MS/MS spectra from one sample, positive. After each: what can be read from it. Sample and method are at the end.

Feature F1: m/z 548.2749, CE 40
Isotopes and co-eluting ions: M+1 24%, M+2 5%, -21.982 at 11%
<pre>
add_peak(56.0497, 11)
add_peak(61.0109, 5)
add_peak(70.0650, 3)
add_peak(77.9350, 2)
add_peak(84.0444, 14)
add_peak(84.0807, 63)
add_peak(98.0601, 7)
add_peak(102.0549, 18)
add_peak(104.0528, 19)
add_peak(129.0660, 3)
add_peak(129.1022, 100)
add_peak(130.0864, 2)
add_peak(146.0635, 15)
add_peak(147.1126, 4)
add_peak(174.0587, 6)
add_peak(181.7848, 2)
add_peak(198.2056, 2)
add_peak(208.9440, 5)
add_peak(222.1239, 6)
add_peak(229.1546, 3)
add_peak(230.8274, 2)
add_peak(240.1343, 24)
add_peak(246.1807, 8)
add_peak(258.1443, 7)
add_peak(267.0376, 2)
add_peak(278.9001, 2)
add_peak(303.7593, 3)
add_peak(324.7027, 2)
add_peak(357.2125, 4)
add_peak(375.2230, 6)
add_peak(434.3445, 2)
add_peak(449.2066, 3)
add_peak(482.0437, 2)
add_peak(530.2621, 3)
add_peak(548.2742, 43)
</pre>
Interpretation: Low-mass fragments fit 129.1022 C6H13N2O+, 102.0549 C4H8NO2+, 84.0807 C5H10N+, 84.0444 C4H6NO+, 56.0497 C3H6N+. Tentative formulas, best first: C23H42N5O8S+ (94% of fragment height). tR 4.3 min.

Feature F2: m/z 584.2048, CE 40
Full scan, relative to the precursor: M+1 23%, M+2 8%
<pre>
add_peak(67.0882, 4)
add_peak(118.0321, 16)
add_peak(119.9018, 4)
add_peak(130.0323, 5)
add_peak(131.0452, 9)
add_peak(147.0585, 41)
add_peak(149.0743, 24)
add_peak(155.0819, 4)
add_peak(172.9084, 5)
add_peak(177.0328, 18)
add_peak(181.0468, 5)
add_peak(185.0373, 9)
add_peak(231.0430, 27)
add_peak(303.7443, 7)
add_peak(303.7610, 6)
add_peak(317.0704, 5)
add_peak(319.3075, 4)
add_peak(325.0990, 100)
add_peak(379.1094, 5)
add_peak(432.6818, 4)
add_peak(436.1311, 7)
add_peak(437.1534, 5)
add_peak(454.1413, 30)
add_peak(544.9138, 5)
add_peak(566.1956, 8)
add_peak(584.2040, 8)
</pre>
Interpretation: C21H38N5O10S2+; most likely C21H37N5O10S2 as [M+H]+. No structure assigned. (p = 0.90). tR 3.7 min.
Possible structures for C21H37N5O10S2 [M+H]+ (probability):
CC(C)(CO)C(O)C(=O)NCCC(=O)NCCSSCC(NC(=O)CCC(N)C(=O)O)C(=O)NCC(=O)O (in silico) 0.23
not listed 0.77

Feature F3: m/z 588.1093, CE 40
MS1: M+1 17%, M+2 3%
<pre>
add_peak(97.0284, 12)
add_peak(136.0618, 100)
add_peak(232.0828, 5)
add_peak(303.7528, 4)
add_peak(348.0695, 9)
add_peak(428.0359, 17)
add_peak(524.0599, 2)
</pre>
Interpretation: Likely CCOC1OC(COP(=O)(O)OP(=O)(O)OCC2OC(n3cnc4c(N)ncnc43)C(O)C2O)C(O)C1O or a close isomer (C17H27N5O14P2, [M+H]+). (p = 0.70). tR 2.5 min.
Possible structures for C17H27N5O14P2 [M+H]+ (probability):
CCOC1OC(COP(=O)(O)OP(=O)(O)OCC2OC(n3cnc4c(N)ncnc43)C(O)C2O)C(O)C1O 0.70
not listed 0.30

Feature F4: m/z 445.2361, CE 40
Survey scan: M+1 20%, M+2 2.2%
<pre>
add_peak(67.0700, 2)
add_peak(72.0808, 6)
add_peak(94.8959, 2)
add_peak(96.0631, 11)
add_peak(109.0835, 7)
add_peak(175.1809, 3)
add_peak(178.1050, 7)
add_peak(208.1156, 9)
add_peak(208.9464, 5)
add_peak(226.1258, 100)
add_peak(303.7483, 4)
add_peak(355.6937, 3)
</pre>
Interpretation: Low-mass fragments fit 72.0808 C4H10N+. Tentative formulas, best first: C21H37N2O6S+ (49% of fragment height). Top candidate: [M+H]+ of C21H36N2O6S. tR 3.1 min.

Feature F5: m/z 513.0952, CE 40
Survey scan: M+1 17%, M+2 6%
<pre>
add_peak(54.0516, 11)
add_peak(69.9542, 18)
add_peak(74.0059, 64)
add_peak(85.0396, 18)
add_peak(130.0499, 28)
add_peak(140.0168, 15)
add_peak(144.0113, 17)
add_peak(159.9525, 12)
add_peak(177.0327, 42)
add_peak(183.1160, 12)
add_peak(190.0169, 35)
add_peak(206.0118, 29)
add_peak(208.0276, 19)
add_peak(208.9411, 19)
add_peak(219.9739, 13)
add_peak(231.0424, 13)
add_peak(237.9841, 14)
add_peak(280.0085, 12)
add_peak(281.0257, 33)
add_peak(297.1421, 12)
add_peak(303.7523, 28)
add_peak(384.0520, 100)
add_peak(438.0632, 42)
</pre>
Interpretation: Neutral losses: C2H5NO2 to 438.0632, C5H7NO3 to 384.0520. Low-mass fragments fit 130.0499 C5H8NO3+, 85.0396 C3H5N2O+. tR 2.9 min.

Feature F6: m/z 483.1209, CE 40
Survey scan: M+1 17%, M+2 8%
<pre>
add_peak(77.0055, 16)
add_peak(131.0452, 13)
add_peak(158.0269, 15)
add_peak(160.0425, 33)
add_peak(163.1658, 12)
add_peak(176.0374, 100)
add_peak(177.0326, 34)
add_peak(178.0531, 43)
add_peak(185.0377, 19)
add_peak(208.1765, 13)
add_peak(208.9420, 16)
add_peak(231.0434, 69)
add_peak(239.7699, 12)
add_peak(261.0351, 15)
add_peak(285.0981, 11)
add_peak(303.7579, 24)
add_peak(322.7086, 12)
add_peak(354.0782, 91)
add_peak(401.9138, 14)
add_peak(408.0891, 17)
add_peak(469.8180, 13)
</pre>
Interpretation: Neutral losses: C2H5NO2 to 408.0891, C5H7NO3 to 354.0782. Tentative formulas, best first: C16H27N4O9S2+ (74% of fragment height). tR 2.9 min.

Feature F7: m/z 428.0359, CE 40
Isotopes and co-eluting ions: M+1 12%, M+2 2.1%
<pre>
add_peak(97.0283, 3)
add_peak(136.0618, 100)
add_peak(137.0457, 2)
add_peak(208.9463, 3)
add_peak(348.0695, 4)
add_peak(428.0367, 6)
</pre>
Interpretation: [M+H]+ of C10H15N5O10P2; best candidate, uncertain: Adenosine 5'-diphosphate, Nc1ncnc2c1ncn2C1OC(COP(=O)(O)OP(=O)(O)O)C(O)C1O. Likely class: Purine nucleotides. (p = 0.69). tR 1.0 min.
Possible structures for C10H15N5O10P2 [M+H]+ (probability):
Adenosine 5'-diphosphate, Nc1ncnc2c1ncn2C1OC(COP(=O)(O)OP(=O)(O)O)C(O)C1O 0.69
Adenosine 3',5'-diphosphate, Nc1ncnc2c1ncn2C1OC(COP(=O)(O)O)C(OP(=O)(O)O)C1O 0.05
not listed 0.26

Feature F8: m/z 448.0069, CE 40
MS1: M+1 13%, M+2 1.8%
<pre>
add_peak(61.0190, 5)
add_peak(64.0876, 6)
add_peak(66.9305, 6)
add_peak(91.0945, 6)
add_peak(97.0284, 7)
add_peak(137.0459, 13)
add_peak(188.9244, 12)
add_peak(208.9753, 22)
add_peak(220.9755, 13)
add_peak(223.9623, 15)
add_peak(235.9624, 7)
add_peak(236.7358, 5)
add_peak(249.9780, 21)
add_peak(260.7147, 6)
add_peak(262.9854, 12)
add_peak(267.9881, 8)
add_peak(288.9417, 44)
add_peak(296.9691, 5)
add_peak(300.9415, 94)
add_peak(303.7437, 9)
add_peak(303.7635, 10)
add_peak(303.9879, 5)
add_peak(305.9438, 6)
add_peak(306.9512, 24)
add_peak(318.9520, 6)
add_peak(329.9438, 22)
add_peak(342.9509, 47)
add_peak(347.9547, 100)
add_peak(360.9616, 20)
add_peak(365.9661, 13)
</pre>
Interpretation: Likely inorganic or metal-containing ion. (p = 0.80). tR 1.0 min.

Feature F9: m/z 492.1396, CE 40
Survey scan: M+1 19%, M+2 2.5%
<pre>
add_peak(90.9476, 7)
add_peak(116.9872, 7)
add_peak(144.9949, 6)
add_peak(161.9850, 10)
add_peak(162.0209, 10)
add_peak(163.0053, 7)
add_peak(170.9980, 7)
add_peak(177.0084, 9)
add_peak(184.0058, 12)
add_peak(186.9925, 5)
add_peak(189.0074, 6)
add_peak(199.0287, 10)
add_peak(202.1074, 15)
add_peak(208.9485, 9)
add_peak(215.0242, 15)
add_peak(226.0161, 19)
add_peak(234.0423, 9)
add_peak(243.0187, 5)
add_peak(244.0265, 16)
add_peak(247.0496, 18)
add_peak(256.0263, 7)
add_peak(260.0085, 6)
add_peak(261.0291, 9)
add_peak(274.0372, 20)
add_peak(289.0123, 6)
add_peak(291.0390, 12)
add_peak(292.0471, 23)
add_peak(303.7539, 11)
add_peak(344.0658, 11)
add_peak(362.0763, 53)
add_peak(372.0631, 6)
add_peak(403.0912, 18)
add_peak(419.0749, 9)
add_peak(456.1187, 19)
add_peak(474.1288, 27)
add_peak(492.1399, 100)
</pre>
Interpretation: Neutral losses: H2O to 474.1288, 2 H2O to 456.1187. tR 3.1 min.

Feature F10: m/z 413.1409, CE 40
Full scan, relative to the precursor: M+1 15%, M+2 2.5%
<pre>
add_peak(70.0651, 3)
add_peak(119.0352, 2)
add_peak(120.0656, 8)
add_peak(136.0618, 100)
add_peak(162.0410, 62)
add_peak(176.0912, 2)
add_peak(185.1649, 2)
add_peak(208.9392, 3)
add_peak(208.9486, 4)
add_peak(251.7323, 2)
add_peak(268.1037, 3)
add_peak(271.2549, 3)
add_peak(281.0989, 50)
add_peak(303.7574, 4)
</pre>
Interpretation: Neutral losses: C5H8O4 to 281.0989. [M+H]+ of C15H20N6O8, probably N6-Threonylcarbamoyladenosine, CC(O)C(NC(=O)Nc1ncnc2c1ncn2C1OC(CO)C(O)C1O)C(=O)O. Likely class: Purine nucleosides. (p = 0.75). tR 3.8 min.
Possible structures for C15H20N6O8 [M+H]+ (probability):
N6-Threonylcarbamoyladenosine, CC(O)C(NC(=O)Nc1ncnc2c1ncn2C1OC(CO)C(O)C1O)C(=O)O 0.75
not listed 0.25

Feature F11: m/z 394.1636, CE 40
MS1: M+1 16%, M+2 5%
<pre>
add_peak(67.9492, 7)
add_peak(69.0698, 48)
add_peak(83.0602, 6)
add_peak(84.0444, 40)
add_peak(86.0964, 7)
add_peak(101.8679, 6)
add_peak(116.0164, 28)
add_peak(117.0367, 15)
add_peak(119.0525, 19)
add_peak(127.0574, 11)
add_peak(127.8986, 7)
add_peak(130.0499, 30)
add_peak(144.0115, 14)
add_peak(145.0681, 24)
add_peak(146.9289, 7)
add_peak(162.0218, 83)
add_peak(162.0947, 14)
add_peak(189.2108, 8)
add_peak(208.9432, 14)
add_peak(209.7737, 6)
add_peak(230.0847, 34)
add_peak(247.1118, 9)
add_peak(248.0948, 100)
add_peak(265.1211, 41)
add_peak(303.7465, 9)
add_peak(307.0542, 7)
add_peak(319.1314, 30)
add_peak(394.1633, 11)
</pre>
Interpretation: Neutral losses: C2H5NO2 to 319.1314, C5H7NO3 to 265.1211. [M+H]+ of C15H27N3O7S; a weak lead is NC(CCC(=O)NC(CSCCCCCO)C(=O)NCC(=O)O)C(=O)O or something close to it. Likely class: Carboxylic acids and derivatives. (p = 0.51). tR 3.7 min.
Possible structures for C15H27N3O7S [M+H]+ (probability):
NC(CCC(=O)NC(CSCCCCCO)C(=O)NCC(=O)O)C(=O)O 0.11
CCCC(O)CSCC(NC(=O)CCC(N)C(=O)O)C(=O)NCC(=O)O 0.06
not listed 0.83

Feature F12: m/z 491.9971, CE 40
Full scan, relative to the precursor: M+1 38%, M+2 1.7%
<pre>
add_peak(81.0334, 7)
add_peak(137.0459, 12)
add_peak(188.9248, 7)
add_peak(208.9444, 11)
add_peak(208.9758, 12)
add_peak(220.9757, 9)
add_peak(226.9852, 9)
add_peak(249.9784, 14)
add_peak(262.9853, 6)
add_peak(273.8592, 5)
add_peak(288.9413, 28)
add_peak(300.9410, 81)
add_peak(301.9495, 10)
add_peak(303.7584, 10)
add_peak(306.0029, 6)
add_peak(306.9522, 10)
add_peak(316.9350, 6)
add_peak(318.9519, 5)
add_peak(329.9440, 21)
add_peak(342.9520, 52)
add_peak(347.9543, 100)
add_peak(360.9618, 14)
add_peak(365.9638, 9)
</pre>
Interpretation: Likely inorganic or metal-containing ion. (p = 0.80). tR 1.0 min.

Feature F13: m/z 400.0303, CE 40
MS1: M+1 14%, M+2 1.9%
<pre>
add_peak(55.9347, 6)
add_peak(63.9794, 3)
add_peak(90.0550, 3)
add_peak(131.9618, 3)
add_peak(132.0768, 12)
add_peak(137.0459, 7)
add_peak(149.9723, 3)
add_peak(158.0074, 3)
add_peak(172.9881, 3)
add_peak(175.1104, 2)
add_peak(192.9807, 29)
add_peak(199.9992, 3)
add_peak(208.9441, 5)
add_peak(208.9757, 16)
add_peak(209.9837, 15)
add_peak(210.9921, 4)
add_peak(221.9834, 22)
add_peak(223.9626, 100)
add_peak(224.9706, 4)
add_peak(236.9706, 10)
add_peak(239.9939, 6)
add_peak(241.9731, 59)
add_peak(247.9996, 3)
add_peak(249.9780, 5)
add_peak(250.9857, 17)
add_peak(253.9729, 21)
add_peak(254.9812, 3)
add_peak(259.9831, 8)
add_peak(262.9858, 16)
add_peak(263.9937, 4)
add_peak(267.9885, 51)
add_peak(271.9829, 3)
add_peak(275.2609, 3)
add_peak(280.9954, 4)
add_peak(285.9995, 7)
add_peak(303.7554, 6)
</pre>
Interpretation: Likely inorganic or metal-containing ion. (p = 0.80). tR 1.9 min.

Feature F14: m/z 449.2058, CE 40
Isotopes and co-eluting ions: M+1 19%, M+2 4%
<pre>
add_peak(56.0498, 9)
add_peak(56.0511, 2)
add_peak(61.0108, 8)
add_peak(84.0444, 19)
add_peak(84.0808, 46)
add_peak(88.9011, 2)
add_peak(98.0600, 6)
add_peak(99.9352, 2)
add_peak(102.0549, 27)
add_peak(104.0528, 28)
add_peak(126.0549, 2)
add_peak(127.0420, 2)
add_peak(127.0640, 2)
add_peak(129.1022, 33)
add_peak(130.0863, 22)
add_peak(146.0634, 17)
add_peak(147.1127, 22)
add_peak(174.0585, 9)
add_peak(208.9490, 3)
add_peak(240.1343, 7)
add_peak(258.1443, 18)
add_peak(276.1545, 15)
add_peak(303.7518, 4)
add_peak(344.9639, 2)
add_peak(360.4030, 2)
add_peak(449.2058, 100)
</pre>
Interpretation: C18H33N4O7S+; most likely C18H32N4O7S as [M+H]+. No structure assigned. (p = 0.86). tR 3.0 min.
Possible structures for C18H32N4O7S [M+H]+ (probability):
CSCCC(NC(C)=O)C(=O)NC(CCC(=O)O)C(=O)NC(CCCCN)C(=O)O (in silico) 0.21
not listed 0.79

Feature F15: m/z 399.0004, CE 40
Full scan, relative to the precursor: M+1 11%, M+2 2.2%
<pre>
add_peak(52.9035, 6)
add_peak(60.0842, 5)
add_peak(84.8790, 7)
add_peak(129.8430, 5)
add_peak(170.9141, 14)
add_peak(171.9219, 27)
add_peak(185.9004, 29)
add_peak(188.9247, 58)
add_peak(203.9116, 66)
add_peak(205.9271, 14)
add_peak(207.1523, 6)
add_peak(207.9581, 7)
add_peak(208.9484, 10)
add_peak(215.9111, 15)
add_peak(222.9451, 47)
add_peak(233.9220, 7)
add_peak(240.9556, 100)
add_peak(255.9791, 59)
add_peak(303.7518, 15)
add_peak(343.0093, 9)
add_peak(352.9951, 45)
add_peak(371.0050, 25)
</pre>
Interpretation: Likely inorganic or metal-containing ion. (p = 0.80). tR 2.2 min.

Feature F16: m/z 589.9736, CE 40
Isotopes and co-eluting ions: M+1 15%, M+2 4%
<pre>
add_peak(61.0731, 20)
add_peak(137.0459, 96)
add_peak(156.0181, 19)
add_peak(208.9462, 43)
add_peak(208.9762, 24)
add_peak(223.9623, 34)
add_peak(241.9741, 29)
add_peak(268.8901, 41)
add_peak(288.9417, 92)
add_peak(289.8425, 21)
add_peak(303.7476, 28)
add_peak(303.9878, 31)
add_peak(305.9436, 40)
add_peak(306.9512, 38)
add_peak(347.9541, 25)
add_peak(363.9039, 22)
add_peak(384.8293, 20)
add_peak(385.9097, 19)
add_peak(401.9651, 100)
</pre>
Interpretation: Likely inorganic or metal-containing ion. (p = 0.65). tR 1.0 min.

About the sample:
Source: Homo sapiens
MS platform: Thermo Q Exactive HF-X Orbitrap
Method: reversed phase C18, positive mode
Treatment: beta-glucan
Material: monocytes (cultured cells)
Sample metadata: sample source: Cultured cells; chromatography: Reversed phase; ACQUITY UPLC BEH C18 (100 x 2.1mm,1.7um)
Study: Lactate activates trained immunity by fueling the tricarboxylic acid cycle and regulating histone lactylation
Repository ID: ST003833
